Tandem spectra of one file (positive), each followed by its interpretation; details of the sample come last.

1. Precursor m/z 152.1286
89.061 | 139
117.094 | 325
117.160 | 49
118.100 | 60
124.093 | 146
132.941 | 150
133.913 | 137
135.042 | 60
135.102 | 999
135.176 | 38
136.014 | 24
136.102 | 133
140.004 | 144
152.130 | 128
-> Tentative composition C6H18NO3+. A better scan would help confirm this. It comes off at 0.9 min.

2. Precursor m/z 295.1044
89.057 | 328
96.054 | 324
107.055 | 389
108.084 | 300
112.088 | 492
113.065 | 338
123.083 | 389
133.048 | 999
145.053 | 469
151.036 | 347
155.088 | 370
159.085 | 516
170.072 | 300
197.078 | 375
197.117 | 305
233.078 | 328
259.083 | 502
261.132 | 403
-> Tentative composition C11H19O9+. A better scan would help confirm this. Much of the strong signal is not assigned to this ion. It comes off at 2.6 min.

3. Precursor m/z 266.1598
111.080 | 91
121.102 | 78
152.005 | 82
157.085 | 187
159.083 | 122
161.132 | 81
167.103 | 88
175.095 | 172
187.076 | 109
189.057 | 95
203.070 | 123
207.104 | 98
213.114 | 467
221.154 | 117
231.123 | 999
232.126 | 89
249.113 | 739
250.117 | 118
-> Tentatively the lipid MG 8:1;O2 (C11H20O6, [M+NH4]+). It comes off at 2.7 min.

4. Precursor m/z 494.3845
105.035 | 243
109.099 | 106
133.090 | 213
144.918 | 109
149.060 | 966 C9H9O2+
150.062 | 261
163.075 | 699 C10H11O2+
165.081 | 103
214.987 | 125
221.136 | 123
277.824 | 112
297.279 | 773 C19H37O2+
311.295 | 999 C20H39O2+
312.301 | 332
476.424 | 168
477.359 | 163 C29H49O5+
479.406 | 134
492.440 | 128
-> Tentative composition C29H52NO5+. (p = 0.81). It comes off at 9.2 min.

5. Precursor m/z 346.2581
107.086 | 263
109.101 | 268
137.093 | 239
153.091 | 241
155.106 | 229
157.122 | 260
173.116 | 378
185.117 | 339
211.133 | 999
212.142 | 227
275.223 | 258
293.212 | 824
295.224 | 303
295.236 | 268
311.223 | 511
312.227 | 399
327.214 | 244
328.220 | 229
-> Tentative composition C18H36NO5+. Another ion of the same compound would help confirm this. It comes off at 4.5 min.

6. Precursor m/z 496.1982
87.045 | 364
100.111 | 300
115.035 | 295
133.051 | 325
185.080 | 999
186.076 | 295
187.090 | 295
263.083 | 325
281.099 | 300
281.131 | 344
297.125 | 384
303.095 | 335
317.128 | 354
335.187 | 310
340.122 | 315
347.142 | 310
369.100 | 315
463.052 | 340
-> By mass alone: 87.045 C4H7O2+. It comes off at 1.0 min.

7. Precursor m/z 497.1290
107.045 | 24
140.047 | 26
145.047 | 24
155.071 | 34
181.049 | 999 C9H9O4+
182.053 | 96
199.061 | 131 C9H11O5+
200.062 | 24
220.100 | 24
251.117 | 23
267.157 | 74
325.091 | 123 C15H17O8+
343.102 | 142 C15H19O9+
344.102 | 41
-> C22H25O13+; most likely C22H24O13 as [M+H]+. No structure assigned. Likely class: Tannins. (p = 0.96). It comes off at 3.0 min.
Ranked candidates for C22H24O13 [M+H]+: COc1cc(C(=O)OCC2OC(Oc3ccc(O)c(C(=O)O)c3)C(O)C(O)C2O)cc(OC)c1O 0.24 | not listed 0.76

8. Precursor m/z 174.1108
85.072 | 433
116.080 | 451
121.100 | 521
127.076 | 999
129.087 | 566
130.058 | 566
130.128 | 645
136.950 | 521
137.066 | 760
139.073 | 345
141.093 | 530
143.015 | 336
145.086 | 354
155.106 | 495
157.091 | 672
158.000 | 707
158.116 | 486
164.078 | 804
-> Precursor loses H2O + NH3 to 139.073. By mass alone: 145.086 C7H13O3+. It comes off at 1.2 min.

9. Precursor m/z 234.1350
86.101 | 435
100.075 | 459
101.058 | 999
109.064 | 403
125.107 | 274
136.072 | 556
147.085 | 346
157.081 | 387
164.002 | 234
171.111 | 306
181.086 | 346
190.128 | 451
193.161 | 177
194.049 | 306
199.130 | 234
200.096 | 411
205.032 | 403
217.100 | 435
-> By mass alone: 125.107 C7H13N2+. It comes off at 1.1 min.

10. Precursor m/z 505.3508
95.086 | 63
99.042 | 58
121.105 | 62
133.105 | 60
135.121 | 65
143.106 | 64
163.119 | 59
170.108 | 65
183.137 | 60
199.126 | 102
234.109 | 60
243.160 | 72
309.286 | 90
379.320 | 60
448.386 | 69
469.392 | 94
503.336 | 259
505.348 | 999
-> By mass alone: 95.086 C7H11+. It comes off at 8.2 min.

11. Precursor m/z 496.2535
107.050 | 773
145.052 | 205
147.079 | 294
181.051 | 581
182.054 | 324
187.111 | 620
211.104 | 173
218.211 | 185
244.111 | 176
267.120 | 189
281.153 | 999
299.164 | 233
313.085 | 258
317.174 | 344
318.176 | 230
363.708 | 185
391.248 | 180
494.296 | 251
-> Tentative composition C25H38NO9+. It comes off at 3.2 min.

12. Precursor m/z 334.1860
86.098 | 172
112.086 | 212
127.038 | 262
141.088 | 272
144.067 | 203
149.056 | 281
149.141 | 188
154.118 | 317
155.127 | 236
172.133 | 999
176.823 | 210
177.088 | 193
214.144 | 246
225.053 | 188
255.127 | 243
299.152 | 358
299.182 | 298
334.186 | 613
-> Precursor loses C6H10O5 to 172.133. It comes off at 2.6 min.

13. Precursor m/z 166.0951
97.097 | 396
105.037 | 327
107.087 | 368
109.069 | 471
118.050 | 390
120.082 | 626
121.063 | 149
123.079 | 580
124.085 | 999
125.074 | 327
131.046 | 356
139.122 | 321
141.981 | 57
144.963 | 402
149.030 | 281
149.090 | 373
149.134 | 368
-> Precursor loses C2H2O to 124.085. It comes off at 1.2 min.

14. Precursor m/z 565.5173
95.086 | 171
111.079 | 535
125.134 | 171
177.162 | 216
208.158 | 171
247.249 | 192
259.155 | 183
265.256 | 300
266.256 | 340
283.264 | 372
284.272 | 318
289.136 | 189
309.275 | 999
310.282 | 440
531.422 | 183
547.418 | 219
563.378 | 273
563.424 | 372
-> Ion formula C36H69O4+; adduct and structure open. A better scan would help confirm this. Much of the strong signal is not assigned to this ion. It comes off at 7.9 min.

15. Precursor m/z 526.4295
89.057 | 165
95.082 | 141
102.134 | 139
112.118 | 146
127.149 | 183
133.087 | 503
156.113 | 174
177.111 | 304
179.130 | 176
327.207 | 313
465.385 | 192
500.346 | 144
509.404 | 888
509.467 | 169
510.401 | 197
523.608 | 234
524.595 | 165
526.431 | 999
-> Tentative composition C27H60NO8+. This spectrum alone may not be enough to confirm it. It comes off at 9.1 min.

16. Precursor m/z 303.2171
89.024 | 439 C3H5O3+
90.027 | 22
145.087 | 999 C7H13O3+
146.090 | 104
173.084 | 39
201.150 | 192
202.152 | 38
219.161 | 33
247.150 | 39
303.220 | 29
-> Tentative composition C16H31O5+. A better scan would help confirm this. (p = 0.79). It comes off at 6.7 min.

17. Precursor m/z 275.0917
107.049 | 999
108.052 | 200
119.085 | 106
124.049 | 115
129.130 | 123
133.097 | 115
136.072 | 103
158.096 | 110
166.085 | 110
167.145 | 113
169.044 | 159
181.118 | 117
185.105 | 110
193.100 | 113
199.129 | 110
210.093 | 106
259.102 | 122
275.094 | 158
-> Tentative composition C15H15O5+. It comes off at 3.2 min.

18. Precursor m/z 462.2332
111.041 | 84
160.120 | 68
165.090 | 111 C10H13O2+
167.070 | 66 C9H11O3+
175.073 | 85
187.111 | 91 C13H15O+
209.081 | 74 C11H13O4+
211.112 | 122 C15H15O+
229.114 | 62
247.134 | 194 C15H19O3+
257.140 | 61 C13H21O5+
265.144 | 999 C15H21O4+
266.147 | 178
267.158 | 67 C15H23O4+
267.199 | 65
279.118 | 84
287.148 | 118 C14H23O6+
460.228 | 68
-> Tentative composition C21H36NO10+. (p = 0.81). It comes off at 2.5 min.

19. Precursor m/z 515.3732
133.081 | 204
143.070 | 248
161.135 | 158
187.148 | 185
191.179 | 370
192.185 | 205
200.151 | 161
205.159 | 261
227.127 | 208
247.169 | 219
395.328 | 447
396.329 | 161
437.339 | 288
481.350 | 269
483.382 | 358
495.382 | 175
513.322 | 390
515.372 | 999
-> Tentative composition C32H51O5+. It comes off at 8.0 min.

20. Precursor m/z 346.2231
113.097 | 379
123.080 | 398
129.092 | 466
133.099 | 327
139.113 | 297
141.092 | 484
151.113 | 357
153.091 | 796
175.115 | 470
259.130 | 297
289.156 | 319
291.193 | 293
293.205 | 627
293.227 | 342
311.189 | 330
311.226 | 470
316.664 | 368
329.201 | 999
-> Tentative composition C17H32NO6+. This spectrum alone may not be enough to confirm it. Much of the strong signal is not assigned to this ion. It comes off at 4.4 min.

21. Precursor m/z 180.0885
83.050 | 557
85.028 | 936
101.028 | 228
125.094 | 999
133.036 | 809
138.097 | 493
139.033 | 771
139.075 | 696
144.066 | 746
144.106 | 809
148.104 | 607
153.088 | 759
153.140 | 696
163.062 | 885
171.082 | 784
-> Precursor loses NH3 to 163.062. It comes off at 1.2 min.

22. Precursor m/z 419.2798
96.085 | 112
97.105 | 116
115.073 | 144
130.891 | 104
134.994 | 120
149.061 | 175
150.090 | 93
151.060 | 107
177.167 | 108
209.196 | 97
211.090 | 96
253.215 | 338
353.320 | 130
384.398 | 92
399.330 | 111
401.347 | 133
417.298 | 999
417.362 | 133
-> Tentative composition C25H39O5+. Much of the strong signal is not assigned to this ion. It comes off at 8.0 min.

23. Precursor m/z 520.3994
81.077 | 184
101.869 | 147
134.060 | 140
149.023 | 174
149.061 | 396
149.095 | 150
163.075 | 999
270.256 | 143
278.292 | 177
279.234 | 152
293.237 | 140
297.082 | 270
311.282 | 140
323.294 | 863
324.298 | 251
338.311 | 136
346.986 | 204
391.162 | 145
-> Tentative composition C31H54NO5+. It comes off at 9.3 min.

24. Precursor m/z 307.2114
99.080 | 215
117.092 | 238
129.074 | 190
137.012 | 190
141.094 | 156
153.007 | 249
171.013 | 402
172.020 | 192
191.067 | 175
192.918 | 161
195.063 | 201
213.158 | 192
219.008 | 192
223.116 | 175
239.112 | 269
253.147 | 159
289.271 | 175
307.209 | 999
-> By mass alone: 117.092 C6H13O2+. It comes off at 1.6 min.

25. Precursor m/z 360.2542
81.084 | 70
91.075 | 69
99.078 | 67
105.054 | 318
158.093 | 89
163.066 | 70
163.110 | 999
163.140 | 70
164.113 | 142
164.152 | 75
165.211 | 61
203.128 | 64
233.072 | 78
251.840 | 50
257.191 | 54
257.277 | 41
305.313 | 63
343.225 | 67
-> Tentative composition C22H34NO3+. It comes off at 8.8 min.

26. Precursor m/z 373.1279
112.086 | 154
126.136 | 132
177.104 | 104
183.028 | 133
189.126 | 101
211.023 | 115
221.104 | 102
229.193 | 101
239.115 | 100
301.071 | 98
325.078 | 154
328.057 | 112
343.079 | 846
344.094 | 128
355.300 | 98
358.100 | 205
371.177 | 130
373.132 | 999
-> By mass alone: 112.086 C5H10N3+. It comes off at 5.1 min.

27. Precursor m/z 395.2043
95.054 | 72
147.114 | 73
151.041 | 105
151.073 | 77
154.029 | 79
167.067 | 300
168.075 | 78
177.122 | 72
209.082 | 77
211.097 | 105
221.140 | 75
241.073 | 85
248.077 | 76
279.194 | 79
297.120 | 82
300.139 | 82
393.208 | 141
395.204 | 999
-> Tentative composition C19H32NaO7+. Another ion of the same compound would help confirm this. It comes off at 3.2 min.

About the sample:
Sample origin: Homo sapiens
Instrument: maXis
Preparation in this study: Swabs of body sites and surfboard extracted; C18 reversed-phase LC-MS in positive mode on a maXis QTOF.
Study design: Skin and surface swab metabolomics of surfers sampled, covering body sites and the surfboard. The design compares body site and surfboard across volunteers.
Material: skin swab: Head
Method: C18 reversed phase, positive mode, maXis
Study: Surferbiome Ireland
Tags: surfer, american gut
